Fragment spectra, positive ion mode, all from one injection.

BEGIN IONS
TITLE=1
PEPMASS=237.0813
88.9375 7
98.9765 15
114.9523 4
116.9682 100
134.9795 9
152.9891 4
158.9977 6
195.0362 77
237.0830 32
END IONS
Probably not a sample metabolite as such: calcium adduct ion, CaC8H21O3S+. It comes off at 2.5 min.

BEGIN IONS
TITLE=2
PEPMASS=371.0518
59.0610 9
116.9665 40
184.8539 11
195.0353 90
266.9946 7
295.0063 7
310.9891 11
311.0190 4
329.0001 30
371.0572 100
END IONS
Reads as metal adduct ion. It comes off at 2.5 min.

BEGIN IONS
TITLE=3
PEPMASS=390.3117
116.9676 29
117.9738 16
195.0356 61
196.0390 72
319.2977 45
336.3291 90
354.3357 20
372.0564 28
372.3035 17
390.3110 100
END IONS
Precursor loses H2O to 372.3035, HCl to 354.3357. Formula: undetermined. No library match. It comes off at 2.5 min.

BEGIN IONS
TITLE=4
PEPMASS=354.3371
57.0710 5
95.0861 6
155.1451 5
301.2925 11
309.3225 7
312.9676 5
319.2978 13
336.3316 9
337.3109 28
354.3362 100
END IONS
Precursor loses NH3 to 337.3109. Ion formula C22H44NO2+; adduct and structure open. A better scan would help confirm this. It comes off at 2.5 min.

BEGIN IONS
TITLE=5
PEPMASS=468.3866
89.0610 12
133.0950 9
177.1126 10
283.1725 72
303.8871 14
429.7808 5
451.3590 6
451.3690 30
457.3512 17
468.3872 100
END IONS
Ion formula C24H54NO7+; adduct and structure open. A better scan would help confirm this. It comes off at 2.6 min.

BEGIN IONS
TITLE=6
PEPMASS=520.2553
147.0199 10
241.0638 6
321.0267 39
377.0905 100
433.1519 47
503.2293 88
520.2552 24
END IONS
Precursor loses NH3 to 503.2293. Candidate ion formulas, none certain: C28H39KN3O4+, score 0.76. If right, neutral C28H39N3O4, [M+K]+. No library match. It comes off at 2.6 min.

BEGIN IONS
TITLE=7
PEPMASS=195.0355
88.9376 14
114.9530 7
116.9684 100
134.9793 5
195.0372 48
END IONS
Reads as inorganic or metal-containing ion. It comes off at 2.6 min.

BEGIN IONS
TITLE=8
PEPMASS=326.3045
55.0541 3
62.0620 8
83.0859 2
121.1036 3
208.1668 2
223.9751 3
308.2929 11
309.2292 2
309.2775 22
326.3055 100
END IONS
Precursor loses NH3 to 309.2775. Likely formula C20H39NO2 ([M+H]+, ion C20H40NO2+). It comes off at 2.6 min.

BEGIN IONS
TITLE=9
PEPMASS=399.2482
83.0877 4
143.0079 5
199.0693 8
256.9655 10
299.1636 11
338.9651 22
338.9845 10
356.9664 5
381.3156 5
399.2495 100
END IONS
Ion formula C18H40O7P+; adduct and structure open. A better scan would help confirm this. It comes off at 2.6 min.

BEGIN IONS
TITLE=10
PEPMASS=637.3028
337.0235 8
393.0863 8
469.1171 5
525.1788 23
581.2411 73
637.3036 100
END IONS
Precursor loses C4H8 to 581.2411. Ion formula probably C33H51O8P2+. Another ion of the same compound would help confirm this. It comes off at 2.6 min.

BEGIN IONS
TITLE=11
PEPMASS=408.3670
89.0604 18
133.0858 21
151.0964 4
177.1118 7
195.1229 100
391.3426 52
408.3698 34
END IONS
Precursor loses NH3 to 391.3426. [M+NH4]+ of C22H46O5; a weak lead is 2-[2-[2-(2-tetradecoxyethoxy)ethoxy]ethoxy]ethanol, CCCCCCCCCCCCCCOCCOCCOCCOCCO or something close to it. Likely class: Organooxygen compounds. It comes off at 2.6 min.
Possible structures for C22H46O5 [M+NH4]+ (probability): 0.51 2-[2-[2-(2-tetradecoxyethoxy)ethoxy]ethoxy]ethanol, CCCCCCCCCCCCCCOCCOCCOCCOCCO | 0.49 not listed

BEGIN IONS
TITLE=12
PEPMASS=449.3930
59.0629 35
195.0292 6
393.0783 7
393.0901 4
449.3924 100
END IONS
Ion formula C24H53N2O5+; adduct and structure open. Another ion of the same compound would help confirm this. It comes off at 2.6 min.

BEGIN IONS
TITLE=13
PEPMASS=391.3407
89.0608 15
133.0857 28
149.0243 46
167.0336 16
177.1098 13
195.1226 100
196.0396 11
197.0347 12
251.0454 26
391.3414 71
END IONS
Likely formula C22H46O5 ([M+H]+, ion C22H47O5+). Likely class: Organooxygen compounds. It comes off at 2.7 min.
Possible structures for C22H46O5 [M+H]+ (probability): 0.38 2-[2-[2-(2-tetradecoxyethoxy)ethoxy]ethoxy]ethanol, CCCCCCCCCCCCCCOCCOCCOCCOCCO | 0.03 CCCCCCCCCCCCC(C)OCCOCCOCCOCCO (in silico) | 0.59 not listed

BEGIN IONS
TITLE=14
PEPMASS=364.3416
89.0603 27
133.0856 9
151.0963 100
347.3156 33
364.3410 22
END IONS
Precursor loses NH3 to 347.3156. [M+NH4]+ of C20H42O4; probably 2-[2-(2-tetradecoxyethoxy)ethoxy]ethanol, CCCCCCCCCCCCCCOCCOCCOCCO or a near isomer. Likely class: Organooxygen compounds. It comes off at 2.8 min.
Possible structures for C20H42O4 [M+NH4]+ (probability): 0.72 2-[2-(2-tetradecoxyethoxy)ethoxy]ethanol, CCCCCCCCCCCCCCOCCOCCOCCO | 0.28 not listed

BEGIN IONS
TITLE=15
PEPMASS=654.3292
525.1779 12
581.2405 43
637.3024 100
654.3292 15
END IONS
Precursor loses NH3 to 637.3024. [M+NH4]+ of C33H50O8P2; best candidate, uncertain: CC(C)(C)c1ccc(OP2(=O)OCC3(CO2)COP(=O)(Oc2ccc(C(C)(C)C)cc2C(C)(C)C)OC3)c(C(C)(C)C)c1. It comes off at 2.8 min.
Possible structures for C33H50O8P2 [M+NH4]+ (probability): 0.51 CC(C)(C)c1ccc(OP2(=O)OCC3(CO2)COP(=O)(Oc2ccc(C(C)(C)C)cc2C(C)(C)C)OC3)c(C(C)(C)C)c1 | 0.49 not listed

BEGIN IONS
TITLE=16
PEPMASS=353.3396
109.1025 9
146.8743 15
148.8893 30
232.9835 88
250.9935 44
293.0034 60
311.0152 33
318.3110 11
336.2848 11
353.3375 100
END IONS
Ion formula probably C23H45O2+. A better scan would help confirm this. It comes off at 2.8 min.

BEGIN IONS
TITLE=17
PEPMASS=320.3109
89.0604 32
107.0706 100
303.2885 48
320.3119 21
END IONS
Low-mass fragments fit 107.0706 C4H11O3+, 89.0604 C4H9O2+. Formula: undetermined. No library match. It comes off at 2.8 min.

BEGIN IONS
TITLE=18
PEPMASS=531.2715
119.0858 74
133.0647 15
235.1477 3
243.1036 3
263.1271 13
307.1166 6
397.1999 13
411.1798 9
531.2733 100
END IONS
Ion formula probably C33H39O6+. Another ion of the same compound would help confirm this. It comes off at 2.9 min.

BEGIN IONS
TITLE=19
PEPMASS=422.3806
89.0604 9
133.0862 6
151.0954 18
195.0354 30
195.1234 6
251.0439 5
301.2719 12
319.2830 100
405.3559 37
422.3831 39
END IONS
Precursor loses NH3 to 405.3559. Likely formula C23H48O5 ([M+NH4]+, ion C23H52NO5+). A better scan would help confirm this. It comes off at 2.9 min.

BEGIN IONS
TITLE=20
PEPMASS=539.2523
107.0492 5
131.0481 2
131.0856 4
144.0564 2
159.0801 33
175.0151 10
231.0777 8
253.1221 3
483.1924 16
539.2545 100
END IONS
Precursor loses C4H8 to 483.1924. Low-mass fragments fit 131.0856 C10H11+. Formula: undetermined. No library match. It comes off at 3.0 min.

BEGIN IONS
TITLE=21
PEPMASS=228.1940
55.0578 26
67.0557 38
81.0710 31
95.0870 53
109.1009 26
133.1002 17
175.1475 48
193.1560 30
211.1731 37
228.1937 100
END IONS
Ion formula C13H26NO2+; adduct and structure open. It comes off at 3.0 min.

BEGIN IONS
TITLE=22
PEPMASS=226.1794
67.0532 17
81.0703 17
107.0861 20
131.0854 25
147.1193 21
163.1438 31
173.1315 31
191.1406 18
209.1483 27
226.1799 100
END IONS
Ion formula C13H24NO2+; adduct and structure open. A better scan would help confirm this. It comes off at 3.1 min.

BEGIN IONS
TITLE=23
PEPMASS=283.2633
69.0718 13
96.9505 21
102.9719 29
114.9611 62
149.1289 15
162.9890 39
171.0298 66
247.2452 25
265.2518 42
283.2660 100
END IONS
Formula: undetermined. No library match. It comes off at 3.1 min.

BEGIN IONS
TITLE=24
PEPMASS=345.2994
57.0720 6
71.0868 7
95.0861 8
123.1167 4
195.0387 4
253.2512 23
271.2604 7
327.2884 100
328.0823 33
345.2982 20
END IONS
Precursor loses H2O to 327.2884. Likely formula C20H40O4 ([M+H]+, ion C20H41O4+). A better scan would help confirm this. It comes off at 3.2 min.

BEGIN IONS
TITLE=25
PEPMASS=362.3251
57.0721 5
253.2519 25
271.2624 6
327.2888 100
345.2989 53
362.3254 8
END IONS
Precursor loses NH3 to 345.2989, H2O + NH3 to 327.2888. Probably MG 17:0, C20H40O4, as [M+NH4]+. It comes off at 3.2 min.

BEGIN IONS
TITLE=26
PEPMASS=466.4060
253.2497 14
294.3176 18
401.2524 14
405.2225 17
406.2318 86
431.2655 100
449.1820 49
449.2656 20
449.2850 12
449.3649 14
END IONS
Ion formula probably C25H56NO6+. A better scan would help confirm this. Much of the strong signal is not assigned to this ion. It comes off at 3.2 min.

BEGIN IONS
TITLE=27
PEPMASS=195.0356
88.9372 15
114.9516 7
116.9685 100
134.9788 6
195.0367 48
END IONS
Reads as inorganic or metal-containing ion. It comes off at 3.2 min.

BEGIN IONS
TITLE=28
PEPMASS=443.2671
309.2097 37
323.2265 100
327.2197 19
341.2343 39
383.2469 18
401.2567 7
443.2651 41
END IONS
Precursor loses C2H4O2 to 383.2469. Candidate ion formulas, none certain: C20H45O6P2+, score 0.21. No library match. It comes off at 3.2 min.

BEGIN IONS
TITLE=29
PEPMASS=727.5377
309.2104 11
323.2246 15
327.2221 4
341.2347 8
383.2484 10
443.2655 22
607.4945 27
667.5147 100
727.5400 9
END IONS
Candidate ion formulas, none certain: C40H76N2O7P+, score 0.08. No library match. It comes off at 3.3 min.

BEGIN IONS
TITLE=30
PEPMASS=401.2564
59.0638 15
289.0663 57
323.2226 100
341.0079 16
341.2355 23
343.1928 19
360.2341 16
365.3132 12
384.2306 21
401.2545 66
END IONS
Precursor loses NH3 to 384.2306, C2H4O2 to 341.2355. Formula: undetermined. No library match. It comes off at 3.3 min.

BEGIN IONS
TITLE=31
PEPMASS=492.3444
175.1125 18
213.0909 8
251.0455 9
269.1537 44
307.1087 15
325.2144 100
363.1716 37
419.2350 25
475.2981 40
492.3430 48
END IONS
Ion formula probably C32H46NO3+. It comes off at 3.3 min.
Possible structures for C32H42O3 [M+NH4]+ (probability): 0.13 1-[1,1-bis(4-butoxyphenyl)ethyl]-4-butoxybenzene, CCCCOc1ccc(C(C)(c2ccc(OCCCC)cc2)c2ccc(OCCCC)cc2)cc1 | 0.87 not listed

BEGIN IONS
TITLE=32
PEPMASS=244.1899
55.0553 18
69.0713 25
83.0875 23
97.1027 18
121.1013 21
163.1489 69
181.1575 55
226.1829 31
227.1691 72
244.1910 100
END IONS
Ion formula C13H26NO3+; adduct and structure open. A better scan would help confirm this. It comes off at 3.3 min.

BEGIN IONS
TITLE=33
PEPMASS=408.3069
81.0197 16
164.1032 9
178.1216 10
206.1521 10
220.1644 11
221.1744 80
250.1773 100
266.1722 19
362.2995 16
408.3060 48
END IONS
Ion formula probably C22H43NNaO4+. Another ion of the same compound would help confirm this. It comes off at 3.3 min.

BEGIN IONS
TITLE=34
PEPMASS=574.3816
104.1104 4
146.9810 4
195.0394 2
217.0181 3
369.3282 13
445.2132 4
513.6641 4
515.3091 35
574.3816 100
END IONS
Precursor loses C3H9N to 515.3091. Likely formula C28H58NO7P ([M+Na]+, ion C28H58NNaO7P+). Likely class: Glycerophospholipids. It comes off at 3.3 min.

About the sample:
Method: positive ion mode
Run type: pooled QC
Dataset: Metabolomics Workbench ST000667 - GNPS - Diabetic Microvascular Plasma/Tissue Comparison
Tags: Metabolomics Workbench, ST000667, MS analysis
Accession: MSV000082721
